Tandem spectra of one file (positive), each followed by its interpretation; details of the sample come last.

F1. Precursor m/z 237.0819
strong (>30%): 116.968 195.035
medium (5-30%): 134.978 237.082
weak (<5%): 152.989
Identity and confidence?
Likely calcium adduct ion: CaC8H21O3S+. Observed at 34.5 min.

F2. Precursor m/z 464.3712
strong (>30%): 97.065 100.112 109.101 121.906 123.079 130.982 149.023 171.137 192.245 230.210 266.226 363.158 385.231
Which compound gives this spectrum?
Tentative composition C28H50NO4+. Observed at 34.6 min.
Assigned peaks: m/z 97.065 C6H9O+ | m/z 100.112 C6H14N+ | m/z 109.101 C8H13+ | m/z 123.079 C8H11O+ | m/z 149.023 C8H5O3+ | m/z 171.137 C10H19O2+ | m/z 230.210 C13H28NO2+

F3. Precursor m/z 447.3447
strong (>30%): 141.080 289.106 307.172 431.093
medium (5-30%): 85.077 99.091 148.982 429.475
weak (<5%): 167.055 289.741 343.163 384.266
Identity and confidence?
Tentative composition C28H47O4+. A better scan would help confirm this. Much of the strong signal is not assigned to this ion. Observed at 34.6 min.

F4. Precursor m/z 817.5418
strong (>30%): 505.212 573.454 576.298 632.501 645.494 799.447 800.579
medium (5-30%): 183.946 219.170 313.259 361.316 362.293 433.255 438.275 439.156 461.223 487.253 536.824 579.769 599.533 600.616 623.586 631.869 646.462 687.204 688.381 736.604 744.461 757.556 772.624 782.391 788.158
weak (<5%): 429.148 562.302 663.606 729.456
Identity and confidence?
Tentative composition C48H73N4O7+. This ion alone may not settle the call. Observed at 34.8 min.

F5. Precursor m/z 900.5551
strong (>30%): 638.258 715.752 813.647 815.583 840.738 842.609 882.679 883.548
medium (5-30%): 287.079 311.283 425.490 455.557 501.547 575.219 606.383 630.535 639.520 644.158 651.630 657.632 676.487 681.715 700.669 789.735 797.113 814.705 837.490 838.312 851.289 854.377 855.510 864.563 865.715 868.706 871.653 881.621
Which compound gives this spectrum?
Tentative composition C47H83NO13P+. This ion alone may not settle the call. Much of the strong signal is not assigned to this ion. Observed at 35.0 min.

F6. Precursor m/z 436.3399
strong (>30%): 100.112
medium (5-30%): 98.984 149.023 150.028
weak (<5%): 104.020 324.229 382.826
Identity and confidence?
Low-mass fragments fit 100.112 C6H14N+. Tentative formulas, best first: C26H46NO4+ (score 0.36, explains 60%). Observed at 35.0 min.

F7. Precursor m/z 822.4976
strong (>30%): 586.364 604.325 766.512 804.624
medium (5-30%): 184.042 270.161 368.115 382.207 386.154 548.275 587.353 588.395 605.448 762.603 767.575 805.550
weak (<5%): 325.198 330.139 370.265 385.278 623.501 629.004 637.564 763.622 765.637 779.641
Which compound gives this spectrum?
Ion C48H69N3NaO7+, likely [M+Na]+ of C48H69N3O7; structure open. A better scan would help confirm this. Observed at 35.2 min.
Candidates for C48H69N3O7 [M+Na]+, with the chance of each: 0.05 CC(C)(C)c1cc(Cn2c(=O)n(Cc3cc(C(C)(C)C)c(O)c(C(C)(C)C)c3)c(=O)n(Cc3cc(C(C)(C)C)c(O)c(C(C)(C)CO)c3)c2=O)cc(C(C)(C)C)c1O (in silico) | 0.03 CC(C)(C)c1cc(Cn2c(=O)n(Cc3cc(C(C)(C)C)c(O)c(C(C)(C)C)c3)c(=O)n(C(O)c3cc(C(C)(C)C)c(O)c(C(C)(C)C)c3)c2=O)cc(C(C)(C)C)c1O (in silico) | 0.03 CC(C)(C)c1cc(Cn2c(=O)n(Cc3cc(C(C)(C)C)c(O)c(C(C)(C)C)c3)c(=O)n(Cc3cc(C(C)(C)C)c(O)c(C(C)(C)C)c3O)c2=O)cc(C(C)(C)C)c1O (in silico) | 0.89 other
Assigned peaks: m/z 325.198 C16H30NaO5+ | m/z 386.154 C28H20NO+

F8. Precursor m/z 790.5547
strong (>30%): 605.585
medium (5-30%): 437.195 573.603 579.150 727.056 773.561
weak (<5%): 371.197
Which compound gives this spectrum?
Tentative composition C42H81NO10P+. Observed at 35.2 min.
Assigned peaks: m/z 605.585 C40H77O3+

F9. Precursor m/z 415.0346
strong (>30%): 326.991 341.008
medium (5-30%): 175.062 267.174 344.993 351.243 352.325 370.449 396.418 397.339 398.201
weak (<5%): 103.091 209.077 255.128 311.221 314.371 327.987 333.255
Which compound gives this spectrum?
Likely inorganic or metal-containing ion. A better scan would help confirm this. Observed at 35.3 min.

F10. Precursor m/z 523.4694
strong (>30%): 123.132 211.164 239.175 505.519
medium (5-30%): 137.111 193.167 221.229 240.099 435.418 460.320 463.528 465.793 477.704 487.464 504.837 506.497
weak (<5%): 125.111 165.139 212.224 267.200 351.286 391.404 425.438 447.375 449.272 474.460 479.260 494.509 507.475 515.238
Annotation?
Ion formula C33H63O4+; adduct and structure open. A better scan would help confirm this. Much of the strong signal is not assigned to this ion. Observed at 35.5 min.

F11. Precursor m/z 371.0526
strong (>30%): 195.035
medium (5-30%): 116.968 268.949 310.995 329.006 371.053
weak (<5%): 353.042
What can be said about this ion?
Likely metal adduct ion. Observed at 35.5 min.

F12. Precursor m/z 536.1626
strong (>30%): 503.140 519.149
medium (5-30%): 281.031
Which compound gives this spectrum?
Likely siloxane background ion. A better scan would help confirm this. Observed at 35.6 min.

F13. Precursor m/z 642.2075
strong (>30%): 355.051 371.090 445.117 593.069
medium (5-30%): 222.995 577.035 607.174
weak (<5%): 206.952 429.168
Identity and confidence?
Likely siloxane background ion. A better scan would help confirm this. Observed at 35.7 min.

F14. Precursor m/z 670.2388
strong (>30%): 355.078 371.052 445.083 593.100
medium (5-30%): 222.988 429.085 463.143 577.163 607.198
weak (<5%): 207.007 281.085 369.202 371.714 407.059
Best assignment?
Likely siloxane background ion. A better scan would help confirm this. Observed at 35.7 min.

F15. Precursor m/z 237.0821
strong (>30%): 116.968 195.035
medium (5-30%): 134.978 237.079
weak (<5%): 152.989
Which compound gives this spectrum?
Likely calcium adduct ion: CaC8H21O3S+. Observed at 35.7 min.

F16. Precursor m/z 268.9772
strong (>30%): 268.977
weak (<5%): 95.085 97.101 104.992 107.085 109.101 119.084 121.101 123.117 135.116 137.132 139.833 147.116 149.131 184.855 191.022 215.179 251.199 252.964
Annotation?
Unknown. Observed at 35.8 min.

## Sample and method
Species: Mus musculus
Instrument: LTQ Orbitrap Velos Pro
Time: 2 days
Method: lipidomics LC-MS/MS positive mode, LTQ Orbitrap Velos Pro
Material: lung
Dataset: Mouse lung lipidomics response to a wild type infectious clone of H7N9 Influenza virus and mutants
Tags: omics, lipidomics, H7N9
